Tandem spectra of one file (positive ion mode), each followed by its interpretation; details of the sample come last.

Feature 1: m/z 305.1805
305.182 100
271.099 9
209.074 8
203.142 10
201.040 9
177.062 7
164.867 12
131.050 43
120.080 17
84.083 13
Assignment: By mass alone: 120.080 C8H10N+.

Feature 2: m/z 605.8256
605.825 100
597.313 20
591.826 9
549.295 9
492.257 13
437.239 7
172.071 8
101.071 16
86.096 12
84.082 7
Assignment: By mass alone: 172.071 C6H10N3O3+, 101.071 C4H9N2O+, 86.096 C5H12N+, 84.082 C5H10N+.

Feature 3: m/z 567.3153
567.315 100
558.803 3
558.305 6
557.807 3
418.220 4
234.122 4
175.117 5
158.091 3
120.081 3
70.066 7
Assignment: By mass alone: 120.081 C8H10N+, 70.066 C4H8N+.

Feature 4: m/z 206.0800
206.080 19 C11H12NO3+ (precursor)
145.084 17
144.913 18
131.049 100 C9H7O+ loss of C2H5NO2
122.060 14 C7H8NO+ loss of C4H4O2
118.914 11
118.063 15
103.053 45
94.070 16
93.071 14 C7H9+
Assignment: [M+H]+ of C11H11NO3; best candidate, uncertain: N-Cinnamoylglycine, O=C(O)CNC(=O)C=Cc1ccccc1. This scan alone may not settle the call. Estimated probability 0.51.
Chance of each structure for C11H11NO3 [M+H]+: N-Cinnamoylglycine, O=C(O)CNC(=O)C=Cc1ccccc1, p=51%; not listed, p=49%

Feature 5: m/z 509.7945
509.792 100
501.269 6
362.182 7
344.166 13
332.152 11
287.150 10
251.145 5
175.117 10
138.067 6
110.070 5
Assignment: Unknown.

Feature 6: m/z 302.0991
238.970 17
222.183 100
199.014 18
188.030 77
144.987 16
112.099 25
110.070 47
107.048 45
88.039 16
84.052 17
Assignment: By mass alone: 88.039 C3H6NO2+.

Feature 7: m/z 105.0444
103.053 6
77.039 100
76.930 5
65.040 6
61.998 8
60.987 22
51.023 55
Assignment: Ion C6H5N2+, likely [M+H]+ of C6H4N2; structure open.

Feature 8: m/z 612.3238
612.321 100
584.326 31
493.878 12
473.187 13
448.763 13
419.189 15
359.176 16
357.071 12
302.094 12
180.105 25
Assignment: Precursor loses CO to 584.326.

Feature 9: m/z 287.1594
270.112 17
224.106 12
165.873 27
164.872 100
147.112 12 C6H15N2O2+
144.102 42 C7H14NO2+
121.064 13 C8H9O+
116.070 85 C5H10NO2+
72.081 45 C4H10N+
70.065 37 C4H8N+
Assignment: Best ion formula, uncertain: C13H23N2O5+. Class: Carboxylic acids and derivatives. Estimated probability 0.57.

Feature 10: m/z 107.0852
91.055 100 C7H7+ loss of CH4
80.050 14
79.054 18 C6H7+ loss of C2H4
77.039 49 C6H5+ loss of C2H6
67.041 12
62.983 22
60.985 15
56.966 11
54.033 14
51.022 9 C4H3+ loss of C4H8
Assignment: Best ion formula, uncertain: C8H11+. This spectrum alone may not be enough to confirm it. Estimated probability 0.81.

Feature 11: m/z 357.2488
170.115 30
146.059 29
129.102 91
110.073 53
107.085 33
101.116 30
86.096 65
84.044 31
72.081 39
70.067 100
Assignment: By mass alone: 107.085 C8H11+, 86.096 C5H12N+, 84.044 C4H6NO+, 72.081 C4H10N+.

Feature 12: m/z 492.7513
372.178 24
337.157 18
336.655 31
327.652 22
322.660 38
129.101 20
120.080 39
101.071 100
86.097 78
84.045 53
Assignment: By mass alone: 120.080 C8H10N+, 101.071 C4H9N2O+, 86.097 C5H12N+, 84.045 C4H6NO+.

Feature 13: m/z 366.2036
349.115 18
285.008 67
207.115 25
164.983 20
162.022 22
156.078 36
132.099 37
120.081 100 C8H10N+
86.097 33 C5H12N+
60.044 20 C2H6NO+
Assignment: Best ion formula, uncertain: C18H28N3O5+. Estimated probability 0.57.
Chance of each structure for C18H27N3O5 [M+H]+: Ser-Phe-Ile, CCC(C)C(NC(=O)C(Cc1ccccc1)NC(=O)C(N)CO)C(=O)O, p=6%; Ser-Phe-Leu, CC(C)CC(NC(=O)C(Cc1ccccc1)NC(=O)C(N)CO)C(=O)O, p=6%; Phe-Ser-Leu, CC(C)CC(NC(=O)C(CO)NC(=O)C(N)Cc1ccccc1)C(=O)O, p=5%; Leu-Ser-Phe, CC(C)CC(N)C(=O)NC(CO)C(=O)NC(Cc1ccccc1)C(=O)O, p=4%; Phe-Ser-Ile, CCC(C)C(NC(=O)C(CO)NC(=O)C(N)Cc1ccccc1)C(=O)O, p=4%; not listed, p=75%

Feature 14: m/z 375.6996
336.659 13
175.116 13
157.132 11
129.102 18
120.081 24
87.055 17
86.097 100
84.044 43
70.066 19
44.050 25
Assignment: By mass alone: 120.081 C8H10N+, 87.055 C3H7N2O+, 86.097 C5H12N+, 84.044 C4H6NO+, 70.066 C4H8N+, 44.050 C2H6N+.

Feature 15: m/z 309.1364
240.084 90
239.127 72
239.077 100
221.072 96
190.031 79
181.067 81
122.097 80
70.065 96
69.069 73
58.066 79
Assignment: By mass alone: 122.097 C8H12N+, 70.065 C4H8N+, 69.069 C5H9+, 58.066 C3H8N+.

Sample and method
Organism: Homo sapiens
Instrument: 6545 Q-TOF LC/MS
Study: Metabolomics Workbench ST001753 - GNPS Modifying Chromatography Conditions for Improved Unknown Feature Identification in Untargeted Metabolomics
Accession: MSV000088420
